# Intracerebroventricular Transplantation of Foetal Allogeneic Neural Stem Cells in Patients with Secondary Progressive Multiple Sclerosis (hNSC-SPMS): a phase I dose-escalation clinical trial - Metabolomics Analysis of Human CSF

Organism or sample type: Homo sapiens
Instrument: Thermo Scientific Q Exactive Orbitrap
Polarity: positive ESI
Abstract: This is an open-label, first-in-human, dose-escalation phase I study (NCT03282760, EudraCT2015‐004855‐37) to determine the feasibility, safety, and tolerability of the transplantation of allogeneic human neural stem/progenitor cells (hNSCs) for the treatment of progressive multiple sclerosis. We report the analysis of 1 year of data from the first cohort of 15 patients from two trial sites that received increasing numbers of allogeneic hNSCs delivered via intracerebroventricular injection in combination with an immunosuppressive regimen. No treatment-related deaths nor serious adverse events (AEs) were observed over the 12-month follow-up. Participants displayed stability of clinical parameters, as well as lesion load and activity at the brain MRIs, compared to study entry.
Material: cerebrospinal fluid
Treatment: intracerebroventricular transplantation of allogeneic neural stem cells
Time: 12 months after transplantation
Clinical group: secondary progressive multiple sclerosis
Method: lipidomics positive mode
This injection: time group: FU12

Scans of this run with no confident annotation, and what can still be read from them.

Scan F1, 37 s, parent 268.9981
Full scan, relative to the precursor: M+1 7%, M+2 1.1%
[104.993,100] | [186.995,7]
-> Probably not a sample metabolite as such: salt cluster ion, C6H9O6Na4+.

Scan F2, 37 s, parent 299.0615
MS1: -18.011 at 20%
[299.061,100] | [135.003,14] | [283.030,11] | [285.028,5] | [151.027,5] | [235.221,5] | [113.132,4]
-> Best ion formula, uncertain: C12H16N2O3PS+. This scan alone may not settle the call.
Assigned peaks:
151.027 C3H8N2O3P+
283.030 C11H12N2O3PS+ (loss of CH4)
299.061 precursor

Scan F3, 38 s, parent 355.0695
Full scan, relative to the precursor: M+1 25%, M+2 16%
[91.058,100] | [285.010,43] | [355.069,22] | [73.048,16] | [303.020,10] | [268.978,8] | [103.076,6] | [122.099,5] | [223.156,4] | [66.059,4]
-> Likely siloxane background ion.

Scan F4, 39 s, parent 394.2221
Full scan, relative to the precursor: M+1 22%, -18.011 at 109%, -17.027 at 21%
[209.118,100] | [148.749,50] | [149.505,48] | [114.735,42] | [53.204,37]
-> Best ion formula, uncertain: C21H32NO6+. This scan alone may not settle the call. Some main peaks are unassigned, so the spectrum may be mixed.

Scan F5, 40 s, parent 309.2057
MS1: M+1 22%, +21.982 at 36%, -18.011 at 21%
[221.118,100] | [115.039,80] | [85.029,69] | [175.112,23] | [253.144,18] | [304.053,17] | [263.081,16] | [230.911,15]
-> C18H29O4+; most likely C18H28O4 as [M+H]+. No structure assigned.
Assigned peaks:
85.029 C4H5O2+
115.039 C5H7O3+
175.112 C12H15O+
221.118 C13H17O3+ (loss of C5H12O)
253.144 C14H21O4+ (loss of C4H8)

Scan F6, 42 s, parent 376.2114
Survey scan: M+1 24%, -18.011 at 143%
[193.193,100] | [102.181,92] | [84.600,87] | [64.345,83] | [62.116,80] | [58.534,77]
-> Best ion formula, uncertain: C21H30NO5+. This scan alone may not settle the call. Some main peaks are unassigned, so the spectrum may be mixed.

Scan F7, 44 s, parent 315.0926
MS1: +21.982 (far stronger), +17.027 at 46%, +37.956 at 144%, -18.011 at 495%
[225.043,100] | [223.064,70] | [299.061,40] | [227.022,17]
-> Likely siloxane background ion.

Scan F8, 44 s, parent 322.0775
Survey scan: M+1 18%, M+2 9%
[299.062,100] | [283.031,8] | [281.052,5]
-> Likely siloxane background ion.

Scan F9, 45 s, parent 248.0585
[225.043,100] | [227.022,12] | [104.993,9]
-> Likely siloxane background ion.

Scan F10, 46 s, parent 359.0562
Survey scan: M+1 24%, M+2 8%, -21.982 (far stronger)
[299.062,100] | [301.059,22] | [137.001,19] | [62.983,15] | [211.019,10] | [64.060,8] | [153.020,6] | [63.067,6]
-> Likely siloxane background ion.

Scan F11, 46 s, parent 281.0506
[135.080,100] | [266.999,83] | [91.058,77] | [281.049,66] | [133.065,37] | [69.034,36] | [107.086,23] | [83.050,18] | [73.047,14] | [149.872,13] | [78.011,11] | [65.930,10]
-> Likely siloxane background ion.

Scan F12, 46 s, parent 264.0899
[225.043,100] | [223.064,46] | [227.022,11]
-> Likely siloxane background ion.

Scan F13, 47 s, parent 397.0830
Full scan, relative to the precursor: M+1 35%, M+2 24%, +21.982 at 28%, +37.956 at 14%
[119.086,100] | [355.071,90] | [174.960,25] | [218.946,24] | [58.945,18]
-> Likely siloxane background ion. This scan alone may not settle the call.

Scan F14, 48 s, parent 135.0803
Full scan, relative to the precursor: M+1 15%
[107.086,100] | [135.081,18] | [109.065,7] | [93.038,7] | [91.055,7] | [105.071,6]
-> C9H11O+; most likely C9H10O as [M+H]+. No structure assigned. Class: Benzene and substituted derivatives.
Assigned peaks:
91.055 C7H7+ (loss of C2H4O)
105.071 C8H9+ (loss of CH2O)
107.086 C8H11+ (loss of CO)
109.065 C7H9O+ (loss of C2H2)
135.081 precursor
Candidates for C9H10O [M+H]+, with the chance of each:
3,4-Dimethylbenzaldehyde, Cc1ccc(C=O)cc1C, p=0.15
2,4-Dimethylbenzaldehyde, Cc1ccc(C=O)c(C)c1, p=0.07
3,5-Dimethylbenzaldehyde, Cc1cc(C)cc(C=O)c1, p=0.04
other, p=0.74

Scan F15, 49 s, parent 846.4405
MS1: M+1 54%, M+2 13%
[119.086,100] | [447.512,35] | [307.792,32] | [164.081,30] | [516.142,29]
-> Tentatively Dimethyldibenzylidene sorbitol, Cc1ccc(C2OC3COC(c4ccc(C)c(C)c4)OC3C(C(O)CO)O2)cc1C or a related isomer (C24H30O6, [2M+NH4]+). Another ion of the same compound would help confirm this.
Assigned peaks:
119.086 C9H11+
516.142 C29H24O9+•

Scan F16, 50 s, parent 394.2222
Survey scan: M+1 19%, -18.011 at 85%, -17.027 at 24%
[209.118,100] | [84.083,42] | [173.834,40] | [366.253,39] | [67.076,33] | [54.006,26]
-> Likely Bisphenol A bis(2,3-dihydroxypropyl) ether, CC(C)(c1ccc(OCC(O)CO)cc1)c1ccc(OCC(O)CO)cc1 (C21H28O6, [M+NH4]+). Some main peaks are unassigned, so the spectrum may be mixed.

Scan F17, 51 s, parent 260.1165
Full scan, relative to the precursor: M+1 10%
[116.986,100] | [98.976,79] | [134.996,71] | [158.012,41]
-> Probably not a sample metabolite as such: calcium adduct ion, CaC10H22NO4+.

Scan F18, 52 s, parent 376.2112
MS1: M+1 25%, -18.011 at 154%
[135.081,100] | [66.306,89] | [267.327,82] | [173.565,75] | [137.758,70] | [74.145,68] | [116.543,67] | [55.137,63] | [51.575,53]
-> Composition C21H30NO5+; not identified further. This scan alone may not settle the call. Some main peaks are unassigned, so the spectrum may be mixed.

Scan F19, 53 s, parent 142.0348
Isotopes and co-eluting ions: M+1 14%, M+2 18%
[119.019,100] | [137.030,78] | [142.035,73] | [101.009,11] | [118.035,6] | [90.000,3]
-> Probably not a sample metabolite as such: magnesium adduct ion, MgC4H8NO3+.

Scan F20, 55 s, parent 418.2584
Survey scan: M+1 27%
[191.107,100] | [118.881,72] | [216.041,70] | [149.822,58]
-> Best ion formula, uncertain: C24H36NO5+. This scan alone may not settle the call.

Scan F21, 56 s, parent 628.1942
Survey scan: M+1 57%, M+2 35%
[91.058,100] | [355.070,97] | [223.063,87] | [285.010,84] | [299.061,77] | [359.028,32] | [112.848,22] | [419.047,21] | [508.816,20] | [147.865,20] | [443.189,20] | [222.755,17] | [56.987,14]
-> Likely siloxane background ion.

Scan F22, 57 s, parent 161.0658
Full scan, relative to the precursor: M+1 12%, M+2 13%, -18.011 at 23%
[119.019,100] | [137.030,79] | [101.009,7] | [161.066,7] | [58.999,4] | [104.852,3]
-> Probably not a sample metabolite as such: magnesium adduct ion, MgC5H13O4+.

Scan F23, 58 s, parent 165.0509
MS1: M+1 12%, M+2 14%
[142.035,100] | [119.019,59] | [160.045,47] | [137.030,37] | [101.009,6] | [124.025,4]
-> Probably not a sample metabolite as such: magnesium adduct ion, MgC6H9N2O2+.

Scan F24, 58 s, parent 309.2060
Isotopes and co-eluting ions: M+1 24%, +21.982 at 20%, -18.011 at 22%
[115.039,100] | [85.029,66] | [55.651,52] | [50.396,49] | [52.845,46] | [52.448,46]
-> Best ion formula, uncertain: C18H29O4+. Some main peaks are unassigned, so the spectrum may be mixed.

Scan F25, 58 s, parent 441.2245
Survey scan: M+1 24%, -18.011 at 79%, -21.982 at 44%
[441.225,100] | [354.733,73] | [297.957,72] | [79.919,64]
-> Best ion formula, uncertain: C24H34NaO6+. Another ion of the same compound would help confirm this. Some main peaks are unassigned, so the spectrum may be mixed.
